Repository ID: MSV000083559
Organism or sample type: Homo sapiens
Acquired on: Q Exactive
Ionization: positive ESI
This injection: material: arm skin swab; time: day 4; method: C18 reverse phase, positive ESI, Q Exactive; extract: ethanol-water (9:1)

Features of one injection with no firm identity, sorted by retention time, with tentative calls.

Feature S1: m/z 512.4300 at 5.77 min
57.070 | 10 C4H9+; 71.086 | 10 C5H11+; 81.070 | 15 C6H9+; 95.086 | 14 C7H11+; 99.044 | 100 C5H7O2+; 101.060 | 13 C5H9O2+; 105.070 | 4 C8H9+; 109.101 | 7 C8H13+; 119.086 | 10 C9H11+; 133.101 | 23 C10H13+; 147.117 | 8 C11H15+; 149.096 | 8 C10H13O+; 163.112 | 4 C11H15O+; 167.107 | 8 C10H15O2+; 175.112 | 38 C12H15O+; 181.122 | 9 C11H17O2+; 193.123 | 58 C12H17O2+; 209.118 | 15 C12H17O3+.
Identity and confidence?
Ion C30H58NO5+, likely [M+NH4]+ of C30H54O5; structure open. A better scan would help confirm this.

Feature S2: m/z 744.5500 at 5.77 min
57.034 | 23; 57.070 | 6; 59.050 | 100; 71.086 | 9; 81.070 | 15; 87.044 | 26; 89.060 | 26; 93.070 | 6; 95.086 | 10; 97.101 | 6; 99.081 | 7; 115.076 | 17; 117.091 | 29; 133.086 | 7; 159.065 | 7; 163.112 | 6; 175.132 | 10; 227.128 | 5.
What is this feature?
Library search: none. Candidate ion formulas, none certain: C41H79NO8P+ (97% of fragment height). Small ions: 97.101 C7H13+, 95.086 C7H11+, 93.070 C7H9+, 89.060 C4H9O2+, 87.044 C4H7O2+, 81.070 C6H9+, 71.086 C5H11+, 59.050 C3H7O+, 57.070 C4H9+, 57.034 C3H5O+.

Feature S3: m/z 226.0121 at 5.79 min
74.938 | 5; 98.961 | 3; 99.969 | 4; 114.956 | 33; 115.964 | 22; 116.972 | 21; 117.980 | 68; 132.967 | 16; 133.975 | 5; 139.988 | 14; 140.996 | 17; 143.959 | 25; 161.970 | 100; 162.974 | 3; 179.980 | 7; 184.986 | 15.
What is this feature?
Reads as inorganic or metal-containing ion.
